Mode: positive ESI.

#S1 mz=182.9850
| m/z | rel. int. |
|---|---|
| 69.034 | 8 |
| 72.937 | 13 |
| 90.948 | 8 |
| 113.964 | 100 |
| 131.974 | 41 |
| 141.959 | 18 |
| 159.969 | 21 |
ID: Reads as inorganic or metal-containing ion. Confidence 0.80. Eluted at 237 s.

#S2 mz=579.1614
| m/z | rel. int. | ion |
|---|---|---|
| 136.076 | 48 | C8H10NO+ |
| 171.011 | 32 | C7H7O3S+ |
| 236.107 | 4 | C16H14NO+ |
| 272.037 | 13 | C14H10NO3S+ |
| 284.143 | 7 | C21H18N+ |
| 288.068 | 22 |  |
| 306.078 | 17 |  |
| 313.169 | 4 | C22H21N2+ |
| 327.184 | 8 | C20H25NO3+• |
| 328.193 | 9 | C23H24N2+• |
| 393.127 | 17 | C22H21N2O3S+ |
| 409.156 | 2 | C23H25N2O3S+ |
| 458.074 | 13 | C22H20NO6S2+ |
| 579.162 | 100 | precursor |
ID: Composition C30H31N2O6S2+; not identified further. Confidence 0.93. Eluted at 233 s.
Ranked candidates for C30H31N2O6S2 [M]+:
CCNc1ccc(C(=C2C=CC(=[N+](CC)Cc3cccc(S(=O)(=O)O)c3)C=C2)c2ccccc2S(=O)(=O)O)cc1, p=30%
something else, p=70%

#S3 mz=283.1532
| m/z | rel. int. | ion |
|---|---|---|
| 107.049 | 13 | C7H7O+ |
| 139.039 | 6 | C7H7O3+ |
| 149.096 | 5 | C10H13O+ |
| 151.039 | 95 | C8H7O3+ |
| 152.042 | 5 |  |
| 161.096 | 9 | C11H13O+ |
| 165.055 | 6 | C9H9O3+ |
| 175.075 | 8 |  |
| 181.049 | 5 | C9H9O4+ |
| 193.086 | 78 | C11H13O3+ |
| 194.089 | 5 |  |
| 203.143 | 4 | C14H19O+ |
| 205.086 | 100 | C12H13O3+ |
| 206.089 | 8 |  |
| 219.102 | 6 | C13H15O3+ |
| 247.133 | 56 | C15H19O3+ |
| 248.136 | 6 |  |
ID: Ion C15H23O5+, likely [M+H]+ of C15H22O5; structure open. Confidence 0.88. Eluted at 234 s.

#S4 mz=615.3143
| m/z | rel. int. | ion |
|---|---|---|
| 146.058 | 15 | C7H9NNaO+ |
| 148.073 | 29 | C7H11NNaO+ |
| 156.078 | 6 | C9H11NNa+ |
| 158.094 | 6 | C9H13NNa+ |
| 188.068 | 7 | C9H11NNaO2+ |
| 189.076 | 11 | C8H13O5+ |
| 190.084 | 36 | C9H13NNaO2+ |
| 202.084 | 100 | C10H13NNaO2+ |
| 203.087 | 6 |  |
| 227.154 | 5 | C15H19N2+ |
| 255.186 | 8 | C17H23N2+ |
| 278.175 | 4 | C16H24NO3+ |
| 279.148 | 7 | C16H20N2NaO+ |
| 281.162 | 12 |  |
| 307.141 | 8 |  |
| 313.151 | 31 |  |
| 315.167 | 19 |  |
| 321.157 | 10 |  |
| 322.165 | 9 | C17H24NO5+ |
| 325.152 | 31 |  |
| 327.167 | 12 |  |
| 365.147 | 22 |  |
| 366.154 | 39 |  |
| 367.161 | 8 | C16H23N4O6+ |
| 446.240 | 7 | C25H33N3NaO3+ |
| 490.231 | 30 | C26H33N3NaO5+ |
| 491.237 | 19 | C26H34N3NaO5+• |
| 492.246 | 13 | C26H35N3NaO5+ |
| 571.326 | 5 | C32H44N4NaO4+ |
| 615.315 | 83 | precursor |
ID: [M+Na]+ of C33H44N4O6; best candidate, uncertain: Urobilinogen, CCC1=C(C)C(Cc2[nH]c(Cc3[nH]c(CC4NC(=O)C(C)=C4CC)c(C)c3CCC(=O)O)c(CCC(=O)O)c2C)NC1=O. Confidence 0.64. Eluted at 232 s.
Ranked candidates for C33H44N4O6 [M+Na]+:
Urobilinogen, CCC1=C(C)C(Cc2[nH]c(Cc3[nH]c(CC4NC(=O)C(C)=C4CC)c(C)c3CCC(=O)O)c(CCC(=O)O)c2C)NC1=O, p=64%
CCC1=C(C)C(Cc2[nH]c(Cc3[nH]c(CC4NC(=O)C(CC)=C4C)c(C)c3CCC(=O)O)c(CCC(=O)O)c2C)NC1=O, p=4%
something else, p=32%

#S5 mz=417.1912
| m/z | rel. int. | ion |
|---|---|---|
| 195.098 | 11 | C9H16NaO3+ |
| 301.213 | 30 |  |
| 317.208 | 43 |  |
| 319.224 | 100 | C18H32NaO3+ |
| 320.226 | 10 |  |
| 335.219 | 12 | C18H32NaO4+ |
ID: Best ion formula, uncertain: C18H34NaO7S+. Confidence 0.66. Eluted at 232 s.
Ranked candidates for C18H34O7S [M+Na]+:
8-(3-octyloxiran-2-yl)-8-sulfooctaneperoxoic acid, CCCCCCCCC1OC1C(CCCCCCC(=O)OO)S(=O)(=O)O, p=8%
9-(3-heptyloxiran-2-yl)-9-sulfononaneperoxoic acid, CCCCCCCC1OC1C(CCCCCCCC(=O)OO)S(=O)(=O)O, p=7%
10-hydroxy-11-(3-pentyloxiran-2-yl)-9-sulfoundecanoic acid, CCCCCC1OC1CC(O)C(CCCCCCCC(=O)O)S(=O)(=O)O, p=6%
something else, p=79%

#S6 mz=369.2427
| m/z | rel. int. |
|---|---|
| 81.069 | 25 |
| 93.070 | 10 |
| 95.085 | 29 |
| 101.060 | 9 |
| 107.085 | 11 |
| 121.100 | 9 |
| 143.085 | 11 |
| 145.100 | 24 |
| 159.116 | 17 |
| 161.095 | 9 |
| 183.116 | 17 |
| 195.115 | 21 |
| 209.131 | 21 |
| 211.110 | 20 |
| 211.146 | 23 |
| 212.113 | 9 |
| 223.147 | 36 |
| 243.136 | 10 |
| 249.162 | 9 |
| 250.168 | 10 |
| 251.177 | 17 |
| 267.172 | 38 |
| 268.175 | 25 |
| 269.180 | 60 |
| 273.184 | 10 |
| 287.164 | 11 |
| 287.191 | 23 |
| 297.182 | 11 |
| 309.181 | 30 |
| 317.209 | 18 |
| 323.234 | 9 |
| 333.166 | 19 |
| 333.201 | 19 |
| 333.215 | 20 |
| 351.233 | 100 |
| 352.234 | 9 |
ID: Composition C24H33O3+; not identified further. This scan alone may not settle the call. Eluted at 230 s.

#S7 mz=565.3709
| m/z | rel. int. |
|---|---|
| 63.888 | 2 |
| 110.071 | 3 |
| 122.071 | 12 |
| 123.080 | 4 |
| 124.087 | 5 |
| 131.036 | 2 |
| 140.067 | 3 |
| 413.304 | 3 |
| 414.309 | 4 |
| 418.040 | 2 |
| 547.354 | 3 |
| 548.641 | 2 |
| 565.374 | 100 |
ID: Fragments with one fitting formula: 124.087 C6H10N3+, 122.071 C6H8N3+, 110.071 C5H8N3+. Possible markers: 110.071 (histidine immonium). Eluted at 236 s.

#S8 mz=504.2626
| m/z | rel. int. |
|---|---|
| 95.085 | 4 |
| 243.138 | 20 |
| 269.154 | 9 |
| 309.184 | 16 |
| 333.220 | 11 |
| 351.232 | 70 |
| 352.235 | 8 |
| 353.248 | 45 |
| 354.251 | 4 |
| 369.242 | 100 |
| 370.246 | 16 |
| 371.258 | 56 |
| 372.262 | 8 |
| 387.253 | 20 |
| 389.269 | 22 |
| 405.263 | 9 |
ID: Best ion formula, uncertain: C24H42NO8S+. This scan alone may not settle the call. Eluted at 229 s.

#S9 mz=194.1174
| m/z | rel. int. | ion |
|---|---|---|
| 58.066 | 17 | C3H8N+ |
| 107.049 | 3 | C7H7O+ |
| 135.044 | 55 | C8H7O2+ |
| 136.047 | 2 |  |
| 194.117 | 100 | precursor |
ID: [M]+ of C11H16NO2; best candidate, uncertain: (4-carboxyphenyl)methyl-trimethylazanium, C[N+](C)(C)Cc1ccc(C(=O)O)cc1. Confidence 0.57. Eluted at 239 s.
Ranked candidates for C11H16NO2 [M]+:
(4-carboxyphenyl)methyl-trimethylazanium, C[N+](C)(C)Cc1ccc(C(=O)O)cc1, p=57%
(3-carboxyphenyl)methyl-trimethylazanium, C[N+](C)(C)Cc1cccc(C(=O)O)c1, p=6%
something else, p=37%

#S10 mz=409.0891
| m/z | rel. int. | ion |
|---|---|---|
| 55.055 | 7 | C4H7+ |
| 67.055 | 7 | C5H7+ |
| 69.070 | 7 | C5H9+ |
| 81.070 | 8 | C6H9+ |
| 95.086 | 21 | C7H11+ |
| 107.085 | 9 | C8H11+ |
| 119.086 | 6 | C9H11+ |
| 121.101 | 6 | C9H13+ |
| 135.116 | 7 |  |
| 136.045 | 6 |  |
| 147.117 | 8 |  |
| 151.111 | 5 |  |
| 174.843 | 6 |  |
| 187.079 | 5 |  |
| 229.011 | 61 | C10H6NaO5+ |
| 241.192 | 6 |  |
| 277.215 | 7 |  |
| 293.209 | 10 |  |
| 409.090 | 100 | precursor |
ID: Best ion formula, uncertain: C20H18NaO8+. Confidence 0.75. Eluted at 237 s.
Ranked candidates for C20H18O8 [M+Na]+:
Cleomiscosin A, COc1cc(C2Oc3c(OC)cc4ccc(=O)oc4c3OC2CO)ccc1O, p=18%
Cleomiscosin B, COc1cc(C2Oc3c(c(OC)cc4ccc(=O)oc34)OC2CO)ccc1O, p=7%
COc1cc(C2Oc3c(c(OC)cc4ccc(=O)oc34)OC2OC)ccc1O, p=4%
COc1cc(C2Oc3c(c(CO)cc4ccc(=O)oc34)OC2CO)ccc1O, p=3%
something else, p=68%

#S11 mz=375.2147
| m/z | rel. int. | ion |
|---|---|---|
| 67.055 | 6 | C5H7+ |
| 69.070 | 8 | C5H9+ |
| 79.054 | 7 | C6H7+ |
| 81.070 | 13 | C6H9+ |
| 93.070 | 13 | C7H9+ |
| 95.049 | 24 | C6H7O+ |
| 95.085 | 28 | C7H11+ |
| 99.080 | 8 | C6H11O+ |
| 105.070 | 7 | C8H9+ |
| 107.085 | 26 | C8H11+ |
| 109.101 | 11 | C8H13+ |
| 113.060 | 13 | C6H9O2+ |
| 119.085 | 8 | C9H11+ |
| 121.101 | 40 | C9H13+ |
| 125.097 | 6 | C8H13O+ |
| 133.101 | 8 | C10H13+ |
| 135.117 | 11 | C10H15+ |
| 139.111 | 11 | C9H15O+ |
| 145.101 | 11 | C11H13+ |
| 147.117 | 9 | C11H15+ |
| 151.112 | 7 | C10H15O+ |
| 159.117 | 12 | C12H15+ |
| 163.111 | 27 | C11H15O+ |
| 181.122 | 8 | C11H17O2+ |
| 191.108 | 10 |  |
| 201.163 | 7 | C15H21+ |
| 209.117 | 13 | C12H17O3+ |
| 227.128 | 33 | C12H19O4+ |
| 245.137 | 57 | C12H21O5+ |
| 267.171 | 8 | C17H24NaO+ |
| 321.219 | 8 |  |
| 339.233 | 28 |  |
| 356.268 | 9 |  |
| 357.205 | 51 | C20H30NaO4+ |
| 357.242 | 10 |  |
| 375.216 | 100 | precursor |
ID: Ion C20H32NaO5+, likely [M+Na]+ of C20H32O5; structure open. This scan alone may not settle the call. Confidence 0.84. Eluted at 230 s.
Ranked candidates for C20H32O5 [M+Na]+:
Prostaglandin H2, CCCCCC(O)C=CC1C2CC(OO2)C1CC=CCCCC(=O)O, p=29%
Grayanotoxin II, C=C1C2CCC3C(O)C2(CC(O)C2(O)C1CC(O)C2(C)C)CC3(C)O, p=5%
CC(C)C1CC2C3(C)CC4(O)OC(C5C(C)C(O)CC53O)C2(O)C14C, p=3%
something else, p=63%

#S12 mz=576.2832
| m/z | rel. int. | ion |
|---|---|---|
| 60.045 | 8 | C2H6NO+ |
| 85.065 | 4 | C5H9O+ |
| 88.039 | 9 | C3H6NO2+ |
| 106.050 | 67 | C3H8NO3+ |
| 135.117 | 4 | C10H15+ |
| 159.116 | 6 | C12H15+ |
| 188.091 | 7 | C8H14NO4+ |
| 209.132 | 9 | C16H17+ |
| 225.164 | 6 | C17H21+ |
| 227.143 | 11 | C16H19O+ |
| 319.241 | 19 | C24H31+ |
| 337.252 | 69 | C24H33O+ |
| 406.258 | 5 | C23H36NO5+ |
| 422.323 | 5 |  |
| 442.295 | 100 |  |
| 443.296 | 6 |  |
| 460.305 | 23 |  |
ID: Ion C27H46NO10S+, likely [M+H]+ of C27H45NO10S; structure open. Confidence 0.98. Eluted at 237 s.
Ranked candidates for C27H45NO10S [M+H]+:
CC(CCC(=O)NC(CO)C(=O)O)C1CCC2C3C(O)CC4CC(OS(=O)(=O)O)CCC4(C)C3CC(O)C12C (in silico), p=7%
CC(CCC(=O)NC(CO)C(=O)O)C1CCC2C3C(OS(=O)(=O)O)CC4CC(O)CCC4(C)C3CC(O)C12C (in silico), p=3%
something else, p=90%

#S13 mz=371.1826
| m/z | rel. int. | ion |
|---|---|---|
| 60.045 | 1 |  |
| 81.070 | 2 | C6H9+ |
| 93.070 | 1 | C7H9+ |
| 95.086 | 1 | C7H11+ |
| 107.085 | 2 | C8H11+ |
| 109.101 | 1 | C8H13+ |
| 111.044 | 1 | C6H7O2+ |
| 119.085 | 1 | C9H11+ |
| 121.101 | 1 | C9H13+ |
| 123.080 | 1 | C8H11O+ |
| 129.054 | 1 | C6H9O3+ |
| 133.101 | 1 | C10H13+ |
| 143.086 | 1 | C11H11+ |
| 145.101 | 1 | C11H13+ |
| 147.116 | 1 | C11H15+ |
| 149.132 | 1 | C11H17+ |
| 157.101 | 2 | C12H13+ |
| 159.117 | 2 | C12H15+ |
| 161.133 | 1 | C12H17+ |
| 169.087 | 1 |  |
| 169.101 | 1 | C13H13+ |
| 171.115 | 1 |  |
| 183.117 | 1 | C14H15+ |
| 199.148 | 1 | C15H19+ |
| 211.150 | 1 |  |
| 213.164 | 1 | C16H21+ |
| 267.175 | 3 | C19H23O+ |
| 271.168 | 1 | C18H23O2+ |
| 285.185 | 1 | C19H25O2+ |
| 289.178 | 1 | C16H26NaO3+ |
| 313.177 | 1 | C18H26NaO3+ |
| 314.176 | 1 |  |
| 331.190 | 1 | C20H27O4+ |
| 338.853 | 1 |  |
| 353.248 | 4 |  |
| 371.183 | 100 | precursor |
ID: Best ion formula, uncertain: C20H28NaO5+. Confidence 0.79. Eluted at 231 s.

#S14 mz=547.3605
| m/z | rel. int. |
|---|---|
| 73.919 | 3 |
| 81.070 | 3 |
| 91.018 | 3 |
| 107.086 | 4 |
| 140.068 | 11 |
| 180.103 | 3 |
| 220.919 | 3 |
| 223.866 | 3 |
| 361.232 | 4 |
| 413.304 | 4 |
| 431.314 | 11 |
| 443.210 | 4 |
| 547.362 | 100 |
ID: Best ion formula, uncertain: C30H52NaO7+. This scan alone may not settle the call. Eluted at 236 s.

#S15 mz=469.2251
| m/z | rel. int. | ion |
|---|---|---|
| 81.070 | 21 | C6H9+ |
| 93.070 | 6 | C7H9+ |
| 95.086 | 22 | C7H11+ |
| 105.070 | 10 | C8H9+ |
| 109.101 | 8 | C8H13+ |
| 119.085 | 11 | C9H11+ |
| 121.101 | 19 | C9H13+ |
| 125.096 | 6 | C8H13O+ |
| 131.086 | 18 | C10H11+ |
| 133.101 | 7 | C10H13+ |
| 140.068 | 7 |  |
| 145.100 | 8 | C11H13+ |
| 155.085 | 11 | C12H11+ |
| 157.101 | 10 | C12H13+ |
| 159.117 | 10 | C12H15+ |
| 171.117 | 5 | C13H15+ |
| 173.096 | 27 | C12H13O+ |
| 173.132 | 8 | C13H17+ |
| 183.117 | 6 | C14H15+ |
| 187.149 | 9 | C14H19+ |
| 195.116 | 6 | C15H15+ |
| 201.163 | 9 | C15H21+ |
| 205.158 | 6 | C14H21O+ |
| 227.142 | 6 | C16H19O+ |
| 233.153 | 17 | C15H21O2+ |
| 246.010 | 5 |  |
| 293.189 | 6 | C21H25O+ |
| 311.200 | 18 | C21H27O2+ |
| 333.222 | 6 |  |
| 345.145 | 51 |  |
| 351.232 | 25 |  |
| 369.243 | 100 | C24H33O3+ |
| 370.246 | 7 |  |
| 387.123 | 6 |  |
| 387.253 | 10 | C24H35O4+ |
| 451.318 | 6 |  |
ID: Best ion formula, uncertain: C24H37O7S+. Another ion of the same compound would help confirm this. Confidence 0.53. Eluted at 239 s.

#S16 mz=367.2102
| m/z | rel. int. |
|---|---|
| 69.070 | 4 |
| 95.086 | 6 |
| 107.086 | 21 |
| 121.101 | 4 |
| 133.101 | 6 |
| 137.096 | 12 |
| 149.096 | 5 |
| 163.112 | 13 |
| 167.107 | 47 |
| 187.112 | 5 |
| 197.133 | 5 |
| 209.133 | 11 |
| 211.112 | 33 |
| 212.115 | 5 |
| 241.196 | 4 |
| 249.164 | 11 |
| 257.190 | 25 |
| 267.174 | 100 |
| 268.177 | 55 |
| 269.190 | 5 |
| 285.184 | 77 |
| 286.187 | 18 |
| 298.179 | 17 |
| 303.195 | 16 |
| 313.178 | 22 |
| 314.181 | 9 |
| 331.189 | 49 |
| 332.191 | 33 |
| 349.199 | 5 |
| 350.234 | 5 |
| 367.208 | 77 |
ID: Losses from the precursor: 2 H2O to 331.189, 3 H2O to 313.178, CH2O2 + H2O to 303.195. Fragments with one fitting formula: 163.112 C11H15O+, 133.101 C10H13+, 107.086 C8H11+, 95.086 C7H11+. Eluted at 238 s.

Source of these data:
Source: Mus musculus
Acquired on: Q Exactive
Preparation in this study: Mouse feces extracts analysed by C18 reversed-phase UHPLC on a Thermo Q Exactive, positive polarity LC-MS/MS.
Genotype: Fpr1 knockout
Medium: high-fat diet
Material: feces
Data set: SEED - Fpr1
